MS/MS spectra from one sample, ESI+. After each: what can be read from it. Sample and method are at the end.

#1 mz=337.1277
301.1055; I=999 <C17H17O5+ (2 H2O lost)>
283.0960; I=590 <C17H15O4+ (3 H2O lost)>
319.1169; I=423 <C17H19O6+ (H2O lost)>
273.1120; I=267 <C16H17O4+ (CH2O2 + H2O lost)>
255.1019; I=245 <C16H15O3+ (CH6O4 lost)>
205.1225; I=75 <C13H17O2+>
156.0126; I=69
189.0179; I=68
85.0639; I=63 <C5H9O+>
199.0402; I=61
159.0401; I=55
207.0327; I=48
264.0892; I=45
203.0325; I=43
205.0482; I=43
105.0665; I=43
201.0198; I=42
301.0726; I=32
57.0345; I=30
193.0453; I=23
187.0367; I=18
306.0168; I=18
Call: Ion C17H21O7+, likely [M+H]+ of C17H20O7; structure open. (p = 0.84). Observed at 4.2 min.

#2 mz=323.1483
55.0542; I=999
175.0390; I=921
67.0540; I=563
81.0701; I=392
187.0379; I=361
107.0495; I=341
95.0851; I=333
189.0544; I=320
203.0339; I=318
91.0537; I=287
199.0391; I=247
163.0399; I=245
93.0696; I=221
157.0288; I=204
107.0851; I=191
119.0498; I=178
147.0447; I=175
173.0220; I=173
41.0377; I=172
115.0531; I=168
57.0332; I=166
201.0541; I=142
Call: Likely metal adduct ion. (p = 0.61). Observed at 4.1 min.

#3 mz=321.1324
43.0178; I=999 <C2H3O+>
175.0399; I=795 <C10H7O3+>
121.0269; I=604
91.0535; I=511 <C7H7+>
68.9968; I=480 <C3HO2+>
159.0801; I=455 <C11H11O+>
173.0211; I=438
147.0451; I=425 <C9H7O2+>
89.0365; I=412
267.9789; I=409
199.0747; I=384 <C13H11O2+>
153.0695; I=371 <C12H9+>
163.0401; I=361 <C9H7O3+>
145.0285; I=296 <C9H5O2+>
119.0466; I=277
141.0677; I=246
66.0462; I=235
57.0345; I=232 <C3H5O+>
195.0474; I=227
160.0486; I=226
125.0599; I=221 <C7H9O2+>
55.0190; I=216 <C3H3O+>
Call: Ion C17H21O6+, likely [M+H]+ of C17H20O6; structure open. (p = 0.83). Observed at 4.1 min.
Candidates for C17H20O6 [M+H]+, with the chance of each: COC(=O)C(C)Oc1ccc2oc(C)c(C(=O)OC(C)C)c2c1: 0.15; CCOC(=O)c1c(C)oc2ccc(OC(C)C(=O)OCC)cc12: 0.03; none of these: 0.82

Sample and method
Source: Penicillium atrosanguineum
Instrument: 6545 Q-TOF LC/MS
Preparation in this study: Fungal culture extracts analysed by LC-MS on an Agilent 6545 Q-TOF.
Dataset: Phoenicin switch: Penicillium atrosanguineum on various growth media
